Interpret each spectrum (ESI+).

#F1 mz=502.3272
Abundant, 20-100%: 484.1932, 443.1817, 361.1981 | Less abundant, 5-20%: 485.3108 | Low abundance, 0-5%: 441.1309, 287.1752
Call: Best ion formula, uncertain: C26H49NO6P+. A better scan would help confirm this. Some main peaks are unassigned, so the spectrum may be mixed. Eluted at 414 s.

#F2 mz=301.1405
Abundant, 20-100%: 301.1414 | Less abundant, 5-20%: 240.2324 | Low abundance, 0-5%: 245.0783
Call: Composition C16H22NaO4+; not identified further. Another ion of the same compound would help confirm this. Eluted at 419 s.

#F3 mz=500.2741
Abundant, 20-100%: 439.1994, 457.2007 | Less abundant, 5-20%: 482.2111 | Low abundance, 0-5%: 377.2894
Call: Composition C23H44NNaO7P+; not identified further. A better scan would help confirm this. Some main peaks are unassigned, so the spectrum may be mixed. Eluted at 426 s.

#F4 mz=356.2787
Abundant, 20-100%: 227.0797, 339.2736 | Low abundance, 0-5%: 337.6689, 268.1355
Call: Best ion formula, uncertain: C20H38NO4+. A better scan would help confirm this. Some main peaks are unassigned, so the spectrum may be mixed. Eluted at 385 s.

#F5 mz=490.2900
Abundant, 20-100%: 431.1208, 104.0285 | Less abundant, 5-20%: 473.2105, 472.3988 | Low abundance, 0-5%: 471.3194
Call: Composition C22H46NNaO7P+; not identified further. A better scan would help confirm this. Some main peaks are unassigned, so the spectrum may be mixed. Eluted at 379 s.

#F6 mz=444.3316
Abundant, 20-100%: 315.1803 [C16H27O6+ (*c1ccc(OCCOCCOCCOCCOCCO)cc1)], 133.0860, 165.0912 [C10H13O2+], 121.0648 [C8H9O+], 277.2164, 209.1175 [C12H17O3+] | Less abundant, 5-20%: 233.1902 [C16H25O+ (*CCOc1ccc(C(C)(C)CC(C)(C)C)cc1)], 427.3061 [C24H43O6+ (loss of NH3)], 177.1122, 227.1285 [C12H19O4+], 147.0807 [C10H11O+], 271.1547 [C14H23O5+] | Low abundance, 0-5%: 300.1450, 321.2383
Call: [M+NH4]+ of C24H42O6, probably CC(C)(C)CC(C)(C)c1ccc(OCCOCCOCCOCCOCCO)cc1. Class: Benzene and substituted derivatives. Estimated probability 0.71. Eluted at 374 s.
Ranked candidates for C24H42O6 [M+NH4]+: 71% CC(C)(C)CC(C)(C)c1ccc(OCCOCCOCCOCCOCCO)cc1; 4% CCCCCC(C)(C)c1ccc(OCCOCCOCCOCCOCCO)cc1; 25% other

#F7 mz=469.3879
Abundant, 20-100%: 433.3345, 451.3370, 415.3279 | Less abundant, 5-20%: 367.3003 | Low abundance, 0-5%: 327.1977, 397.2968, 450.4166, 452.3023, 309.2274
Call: Best ion formula, uncertain: C28H53O5+. A better scan would help confirm this. Some main peaks are unassigned, so the spectrum may be mixed. Eluted at 395 s.

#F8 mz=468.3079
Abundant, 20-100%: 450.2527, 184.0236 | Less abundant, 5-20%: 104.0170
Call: Best ion formula, uncertain: C22H47NO7P+. Some main peaks are unassigned, so the spectrum may be mixed. Eluted at 381 s.

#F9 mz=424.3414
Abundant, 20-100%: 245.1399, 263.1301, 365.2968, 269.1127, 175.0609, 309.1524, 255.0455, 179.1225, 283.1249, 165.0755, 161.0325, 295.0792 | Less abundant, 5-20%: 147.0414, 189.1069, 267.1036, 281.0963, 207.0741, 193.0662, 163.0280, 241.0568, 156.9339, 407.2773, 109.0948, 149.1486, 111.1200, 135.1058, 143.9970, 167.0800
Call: Best ion formula, uncertain: C25H46NO4+. A better scan would help confirm this. Some main peaks are unassigned, so the spectrum may be mixed. Eluted at 397 s.

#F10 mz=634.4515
Abundant, 20-100%: 133.0860 [C6H13O3+], 291.2321 [C19H31O2+], 247.2059 [C17H27O+], 165.0912 [C10H13O2+], 177.1123 [C8H17O4+], 121.0648 [C8H9O+] | Less abundant, 5-20%: 147.0807 [C10H11O+], 209.1175 [C12H17O3+], 149.0964 [C10H13O+], 273.2215 [C19H29O+], 131.0704 [C6H11O3+], 335.2583 [C21H35O3+], 163.1120 [C11H15O+] | Low abundance, 0-5%: 191.1067 [C12H15O2+], 193.1226, 175.0968, 221.1394, 289.2523, 167.1069, 491.2855, 317.2475, 617.4261, 211.1333, 135.0806
Call: [M+NH4]+ of C33H60O10; best candidate, uncertain: Nonoxynol-9, CCCCCCCCCc1ccc(OCCOCCOCCOCCOCCOCCOCCOCCOCCO)cc1. Class: Phenol ethers. Estimated probability 0.52. Eluted at 393 s.
Ranked candidates for C33H60O10 [M+NH4]+: 52% Nonoxynol-9, CCCCCCCCCc1ccc(OCCOCCOCCOCCOCCOCCOCCOCCOCCO)cc1; 7% CCC(C)CCC(CC)c1ccc(OCCOCCOCCOCCOCCOCCOCCOCCOCCO)cc1; 6% CCC(C)CC(C)(CC)c1ccc(OCCOCCOCCOCCOCCOCCOCCOCCOCCO)cc1; 5% CCCCCCC(C)(C)c1ccc(OCCOCCOCCOCCOCCOCCOCCOCCOCCO)cc1; 30% other

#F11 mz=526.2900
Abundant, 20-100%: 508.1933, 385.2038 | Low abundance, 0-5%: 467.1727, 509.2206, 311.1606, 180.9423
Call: Best ion formula, uncertain: C30H36N7O2+. A better scan would help confirm this. Some main peaks are unassigned, so the spectrum may be mixed. Eluted at 403 s.

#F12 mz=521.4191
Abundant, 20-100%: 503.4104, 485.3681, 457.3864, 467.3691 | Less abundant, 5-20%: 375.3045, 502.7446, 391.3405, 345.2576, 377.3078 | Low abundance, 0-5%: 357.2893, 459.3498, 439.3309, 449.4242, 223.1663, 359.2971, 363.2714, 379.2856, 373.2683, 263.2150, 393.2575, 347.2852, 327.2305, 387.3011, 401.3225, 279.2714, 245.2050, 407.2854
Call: Best ion formula, uncertain: C32H57O5+. Eluted at 387 s.

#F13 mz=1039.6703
Abundant, 20-100%: 184.0736 [C5H15NO4P+], 520.3409, 104.1070 [C5H14NO+] | Less abundant, 5-20%: 521.3432, 502.3304 | Low abundance, 0-5%: 124.9999, 258.1106, 185.0771, 503.3338, 337.2746
Call: Best ion formula, uncertain: C52H101N2O14P2+. Class: Glycerophospholipids. Estimated probability 0.84. Eluted at 412 s.

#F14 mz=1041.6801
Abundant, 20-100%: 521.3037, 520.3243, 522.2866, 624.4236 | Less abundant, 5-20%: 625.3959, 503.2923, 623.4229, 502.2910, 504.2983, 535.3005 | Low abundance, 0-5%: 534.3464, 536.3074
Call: Best ion formula, uncertain: C52H101N2O14P2+. The selected precursor is its M+2 isotope peak. Eluted at 415 s.

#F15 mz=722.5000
Abundant, 20-100%: 133.0860 [C6H13O3+], 291.2320 [C19H31O2+], 247.2059 [C17H27O+], 177.1122 [C8H17O4+] | Less abundant, 5-20%: 165.0912 [C10H13O2+], 147.0806 [C10H11O+], 121.0648 [C8H9O+], 273.2217 [C19H29O+], 335.2576 [C21H35O3+], 131.0705 [C6H11O3+], 209.1174 [C12H17O3+], 149.0964 [C10H13O+], 175.0967 [C8H15O4+], 221.1384 [C10H21O5+], 289.2523 [C20H33O+], 191.1070 [C12H15O2+] | Low abundance, 0-5%: 722.4985 [C37H72NO12+ precursor], 705.4783 [C37H69O12+ (loss of NH3)], 211.1324 [C12H19O3+], 193.1233, 235.1330, 163.1122, 317.2471, 167.1075, 255.1590, 245.1902, 371.1592, 579.3408
Call: Tentatively CCCCCCCCCc1ccc(OCCOCCOCCOCCOCCOCCOCCOCCOCCOCCOCCO)cc1 or a related isomer (C37H68O12, [M+NH4]+). Estimated probability 0.53. Eluted at 387 s.
Ranked candidates for C37H68O12 [M+NH4]+: 39% CCCCCCCCCc1ccc(OCCOCCOCCOCCOCCOCCOCCOCCOCCOCCOCCO)cc1; 5% CCCCCCC(C)(C)c1ccc(OCCOCCOCCOCCOCCOCCOCCOCCOCCOCCOCCO)cc1; 5% CCC(C)CCC(CC)c1ccc(OCCOCCOCCOCCOCCOCCOCCOCCOCCOCCOCCO)cc1; 4% CCCCCC(C)(CC)c1ccc(OCCOCCOCCOCCOCCOCCOCCOCCOCCOCCOCCO)cc1; 47% other

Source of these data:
Species: Homo sapiens
MS platform: LTQ Velos ETD
Preparation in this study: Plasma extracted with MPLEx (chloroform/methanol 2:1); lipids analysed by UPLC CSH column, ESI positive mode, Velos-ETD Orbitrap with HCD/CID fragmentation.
Material: blood plasma
Clinical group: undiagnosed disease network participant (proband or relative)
Method: LC-MS/MS lipidomics, positive mode
Data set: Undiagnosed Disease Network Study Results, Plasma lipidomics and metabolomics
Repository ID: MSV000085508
